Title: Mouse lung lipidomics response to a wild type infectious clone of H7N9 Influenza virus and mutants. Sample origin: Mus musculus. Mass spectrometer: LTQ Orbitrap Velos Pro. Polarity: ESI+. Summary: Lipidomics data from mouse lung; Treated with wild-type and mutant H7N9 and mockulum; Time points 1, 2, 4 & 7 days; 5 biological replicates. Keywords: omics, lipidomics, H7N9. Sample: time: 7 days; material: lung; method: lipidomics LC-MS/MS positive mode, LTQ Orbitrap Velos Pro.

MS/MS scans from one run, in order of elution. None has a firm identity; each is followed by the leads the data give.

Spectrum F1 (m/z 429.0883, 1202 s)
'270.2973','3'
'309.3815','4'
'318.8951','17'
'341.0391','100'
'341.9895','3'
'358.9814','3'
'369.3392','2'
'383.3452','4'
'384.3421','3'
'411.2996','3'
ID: Reads as siloxane background ion. This scan alone may not settle the call. Confidence 0.93.

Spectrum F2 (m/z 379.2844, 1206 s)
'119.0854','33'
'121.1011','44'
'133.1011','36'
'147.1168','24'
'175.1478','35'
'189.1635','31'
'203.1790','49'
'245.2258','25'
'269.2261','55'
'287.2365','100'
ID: Likely formula C23H38O4 ([M+H]+, ion C23H39O4+). Class: Glycerolipids. Confidence 0.97.
Fragment ions: 287.2365 C20H31O+ | 269.2261 C20H29+ | 245.2258 C18H29+ | 203.1790 C15H23+ | 189.1635 C14H21+ | 175.1478 C13H19+ | 147.1168 C11H15+ | 133.1011 C10H13+ | 121.1011 C9H13+ | 119.0854 C9H11+

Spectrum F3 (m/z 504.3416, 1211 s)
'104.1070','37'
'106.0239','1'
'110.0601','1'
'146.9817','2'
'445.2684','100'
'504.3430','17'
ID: A weak lead: LPC O-16:0, C24H52NO6P, [M+Na]+. Confidence 0.63.
Fragment ions: 504.3430 C24H52NNaO6P+ precursor | 445.2684 C21H43NaO6P+ | 104.1070 C5H14NO+

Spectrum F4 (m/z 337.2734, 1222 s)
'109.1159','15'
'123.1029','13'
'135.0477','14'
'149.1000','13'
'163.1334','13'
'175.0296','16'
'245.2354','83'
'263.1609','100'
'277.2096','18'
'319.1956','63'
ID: Ion formula C21H37O3+; adduct and structure open. This scan alone may not settle the call. Some main peaks are unassigned, so the spectrum may be mixed.

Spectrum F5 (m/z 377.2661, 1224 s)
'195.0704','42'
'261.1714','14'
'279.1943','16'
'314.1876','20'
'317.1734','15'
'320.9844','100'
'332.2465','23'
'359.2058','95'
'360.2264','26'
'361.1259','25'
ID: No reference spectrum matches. No formula scored well. Mass differences fit CH3NO to 332.2465.

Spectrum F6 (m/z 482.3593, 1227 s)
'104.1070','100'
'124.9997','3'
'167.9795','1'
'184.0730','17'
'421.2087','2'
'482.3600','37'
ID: Likely the lipid LPC O-16:0 (C24H52NO6P, [M+H]+). Confidence 0.84.
Fragment ions: 482.3600 C24H53NO6P+ precursor | 184.0730 C5H15NO4P+ | 104.1070 C5H14NO+

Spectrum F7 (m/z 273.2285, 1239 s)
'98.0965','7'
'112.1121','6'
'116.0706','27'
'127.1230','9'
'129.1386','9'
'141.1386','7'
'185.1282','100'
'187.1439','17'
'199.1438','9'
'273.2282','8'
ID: Likely formula C13H28N4O2 ([M+H]+, ion C13H29N4O2+). Confidence 0.70.
Fragment ions: 273.2282 C13H29N4O2+ precursor | 199.1438 C10H19N2O2+ | 187.1439 C9H19N2O2+ | 185.1282 C9H17N2O2+ | 141.1386 C8H17N2+ | 129.1386 C7H17N2+ | 127.1230 C7H15N2+ | 116.0706 C5H10NO2+ | 112.1121 C7H14N+ | 98.0965 C6H12N+

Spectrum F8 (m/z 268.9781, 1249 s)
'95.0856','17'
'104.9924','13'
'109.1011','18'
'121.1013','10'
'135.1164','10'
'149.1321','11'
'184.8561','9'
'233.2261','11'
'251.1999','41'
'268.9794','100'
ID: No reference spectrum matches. No formula scored well.

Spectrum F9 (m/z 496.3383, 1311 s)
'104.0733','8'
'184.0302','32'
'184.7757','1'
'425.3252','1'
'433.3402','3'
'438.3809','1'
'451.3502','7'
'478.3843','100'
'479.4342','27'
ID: Ion formula C24H51NO7P+; adduct and structure open. This scan alone may not settle the call. Some main peaks are unassigned, so the spectrum may be mixed.

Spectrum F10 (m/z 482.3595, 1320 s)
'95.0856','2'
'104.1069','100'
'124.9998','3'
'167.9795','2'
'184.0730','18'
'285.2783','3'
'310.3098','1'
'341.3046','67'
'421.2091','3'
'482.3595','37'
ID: Likely the lipid LPC O-16:0 (C24H52NO6P, [M+H]+). Confidence 0.78.
Fragment ions: 482.3595 C24H53NO6P+ precursor | 341.3046 C21H41O3+ | 184.0730 C5H15NO4P+ | 104.1069 C5H14NO+

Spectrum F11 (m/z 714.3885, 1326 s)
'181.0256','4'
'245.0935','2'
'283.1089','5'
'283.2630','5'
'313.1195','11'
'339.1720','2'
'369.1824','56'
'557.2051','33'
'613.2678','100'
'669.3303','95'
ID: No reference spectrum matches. Tentative formulas, best first: C45H52N3O5+ (score 0.08, explains 96%). Mass differences fit C2H7N to 669.3303.

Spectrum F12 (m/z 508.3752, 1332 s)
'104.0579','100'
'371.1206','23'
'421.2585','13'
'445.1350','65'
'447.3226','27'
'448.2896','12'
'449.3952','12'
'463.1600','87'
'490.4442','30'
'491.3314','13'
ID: Ion formula probably C26H55NO6P+. Some main peaks are unassigned, so the spectrum may be mixed.

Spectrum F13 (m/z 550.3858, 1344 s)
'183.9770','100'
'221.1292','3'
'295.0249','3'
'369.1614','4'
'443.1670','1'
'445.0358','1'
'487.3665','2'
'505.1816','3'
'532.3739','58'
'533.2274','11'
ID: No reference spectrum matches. Tentative formulas, best first: C28H57NO7P+ (score 0.90, explains 65%). If right, neutral C28H56NO7P, [M+H]+.

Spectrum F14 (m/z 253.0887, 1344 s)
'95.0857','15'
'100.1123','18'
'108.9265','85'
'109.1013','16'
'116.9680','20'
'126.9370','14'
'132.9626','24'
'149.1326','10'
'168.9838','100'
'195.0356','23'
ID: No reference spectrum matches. No formula scored well. Fragments with one fitting formula: 149.1326 C11H17+, 109.1013 C8H13+, 95.0857 C7H11+.

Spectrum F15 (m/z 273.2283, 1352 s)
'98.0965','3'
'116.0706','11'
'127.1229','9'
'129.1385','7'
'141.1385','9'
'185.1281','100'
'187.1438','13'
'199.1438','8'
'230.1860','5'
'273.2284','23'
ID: Likely formula C13H28N4O2 ([M+H]+, ion C13H29N4O2+). Confidence 0.70.
Fragment ions: 273.2284 C13H29N4O2+ precursor | 230.1860 C11H24N3O2+ | 199.1438 C10H19N2O2+ | 187.1438 C9H19N2O2+ | 185.1281 C9H17N2O2+ | 141.1385 C8H17N2+ | 129.1385 C7H17N2+ | 127.1229 C7H15N2+ | 116.0706 C5H10NO2+

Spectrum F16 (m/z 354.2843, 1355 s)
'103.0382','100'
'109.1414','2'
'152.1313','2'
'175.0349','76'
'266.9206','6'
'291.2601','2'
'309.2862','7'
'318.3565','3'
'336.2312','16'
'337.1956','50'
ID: Reads as siloxane background ion. This scan alone may not settle the call. Confidence 0.93.

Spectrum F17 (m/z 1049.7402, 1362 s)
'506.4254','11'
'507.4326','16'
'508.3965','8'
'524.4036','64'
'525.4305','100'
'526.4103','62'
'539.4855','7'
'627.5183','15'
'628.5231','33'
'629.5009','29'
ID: Ion formula probably C52H109N2O14P2+. What was isolated is the M+2 isotope of that ion.

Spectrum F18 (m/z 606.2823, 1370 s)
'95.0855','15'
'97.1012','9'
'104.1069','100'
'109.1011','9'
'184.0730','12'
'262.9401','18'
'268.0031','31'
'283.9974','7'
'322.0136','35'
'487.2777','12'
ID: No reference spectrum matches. No formula scored well. Fragments with one fitting formula: 109.1011 C8H13+, 104.1069 C5H14NO+, 97.1012 C7H13+, 95.0855 C7H11+.

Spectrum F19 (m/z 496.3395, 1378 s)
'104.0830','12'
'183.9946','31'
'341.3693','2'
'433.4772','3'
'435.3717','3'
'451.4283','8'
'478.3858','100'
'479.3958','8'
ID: Ion formula C24H51NO7P+; adduct and structure open. This scan alone may not settle the call. Some main peaks are unassigned, so the spectrum may be mixed.

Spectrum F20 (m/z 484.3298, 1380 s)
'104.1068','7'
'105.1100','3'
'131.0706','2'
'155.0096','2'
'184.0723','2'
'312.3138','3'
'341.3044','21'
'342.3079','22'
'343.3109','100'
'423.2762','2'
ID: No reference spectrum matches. No formula scored well. Mass differences fit C2H8NO4P to 343.3109. Fragments with one fitting formula: 104.1068 C5H14NO+.

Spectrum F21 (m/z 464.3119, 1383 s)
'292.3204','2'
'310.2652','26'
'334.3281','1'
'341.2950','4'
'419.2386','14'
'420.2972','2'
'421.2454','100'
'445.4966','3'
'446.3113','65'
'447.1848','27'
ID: Ion formula C23H47NO6P+; adduct and structure open. This scan alone may not settle the call. Some main peaks are unassigned, so the spectrum may be mixed.

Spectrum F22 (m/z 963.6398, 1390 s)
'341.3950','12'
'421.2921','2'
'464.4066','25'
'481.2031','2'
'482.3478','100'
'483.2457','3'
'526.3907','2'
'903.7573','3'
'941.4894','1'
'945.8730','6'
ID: Likely the lipid LPE 18:0 (C23H48NO7P, [2M+H]+). This ion alone may not settle the call. Confidence 0.75.
Fragment ions: 482.3478 C27H48NO6+

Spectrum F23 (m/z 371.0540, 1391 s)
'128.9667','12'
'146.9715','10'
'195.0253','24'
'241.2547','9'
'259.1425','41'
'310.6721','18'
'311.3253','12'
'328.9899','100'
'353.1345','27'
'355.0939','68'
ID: Reads as metal adduct ion. This scan alone may not settle the call. Confidence 0.76.

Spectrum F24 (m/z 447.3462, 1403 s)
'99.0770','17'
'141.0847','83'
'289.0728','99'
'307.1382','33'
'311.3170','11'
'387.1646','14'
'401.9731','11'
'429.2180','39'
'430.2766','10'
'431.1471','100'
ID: Ion formula probably C28H47O4+. Some main peaks are unassigned, so the spectrum may be mixed.

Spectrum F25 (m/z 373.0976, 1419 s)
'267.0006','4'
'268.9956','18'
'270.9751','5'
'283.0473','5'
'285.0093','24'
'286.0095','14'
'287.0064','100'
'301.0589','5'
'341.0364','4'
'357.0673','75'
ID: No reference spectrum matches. Tentative formulas, best first: C13H17N4O9+ (score 0.09, explains 41%).

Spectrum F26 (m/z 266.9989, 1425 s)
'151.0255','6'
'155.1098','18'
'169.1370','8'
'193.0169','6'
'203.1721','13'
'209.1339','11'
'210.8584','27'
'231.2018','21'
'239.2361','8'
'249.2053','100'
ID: Reads as inorganic or metal-containing ion. This scan alone may not settle the call. Confidence 0.77.

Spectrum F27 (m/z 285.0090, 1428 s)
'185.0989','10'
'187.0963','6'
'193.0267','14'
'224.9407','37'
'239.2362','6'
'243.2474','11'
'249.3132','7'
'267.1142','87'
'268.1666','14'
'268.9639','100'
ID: Reads as inorganic or metal-containing ion. This scan alone may not settle the call. Confidence 0.78.

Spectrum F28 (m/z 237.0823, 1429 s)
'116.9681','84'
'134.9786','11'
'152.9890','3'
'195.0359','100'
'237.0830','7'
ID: Probably not a sample metabolite as such: calcium adduct ion, CaC8H21O3S+. Confidence 0.93.

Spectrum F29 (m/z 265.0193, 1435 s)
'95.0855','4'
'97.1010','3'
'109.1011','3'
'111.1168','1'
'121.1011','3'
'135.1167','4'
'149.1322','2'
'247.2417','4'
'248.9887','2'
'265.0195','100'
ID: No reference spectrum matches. No formula scored well.

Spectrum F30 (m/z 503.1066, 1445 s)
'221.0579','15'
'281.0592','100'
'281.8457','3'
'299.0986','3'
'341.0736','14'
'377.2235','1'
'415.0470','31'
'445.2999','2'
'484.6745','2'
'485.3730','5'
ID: Reads as siloxane background ion. This scan alone may not settle the call. Confidence 0.93.

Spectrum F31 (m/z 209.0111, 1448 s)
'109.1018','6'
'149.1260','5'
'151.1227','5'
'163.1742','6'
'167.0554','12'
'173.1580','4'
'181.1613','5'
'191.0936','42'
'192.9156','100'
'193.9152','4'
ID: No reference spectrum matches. No formula scored well.

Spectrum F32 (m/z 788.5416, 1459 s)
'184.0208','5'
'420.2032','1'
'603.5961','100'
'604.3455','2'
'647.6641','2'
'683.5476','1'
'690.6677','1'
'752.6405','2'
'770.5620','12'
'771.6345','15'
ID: Ion formula probably C42H79NO10P+. Confidence 0.64.

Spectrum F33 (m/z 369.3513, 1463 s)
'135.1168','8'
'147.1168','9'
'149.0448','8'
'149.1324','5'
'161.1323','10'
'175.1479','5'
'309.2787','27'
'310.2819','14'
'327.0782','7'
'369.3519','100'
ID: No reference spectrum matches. No formula scored well. Fragments with one fitting formula: 161.1323 C12H17+, 149.1324 C11H17+, 147.1168 C11H15+, 135.1168 C10H15+.

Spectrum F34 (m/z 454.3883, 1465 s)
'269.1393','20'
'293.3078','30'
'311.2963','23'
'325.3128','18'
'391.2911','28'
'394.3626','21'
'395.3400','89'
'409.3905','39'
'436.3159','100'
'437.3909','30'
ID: Ion formula probably C27H52NO4+.
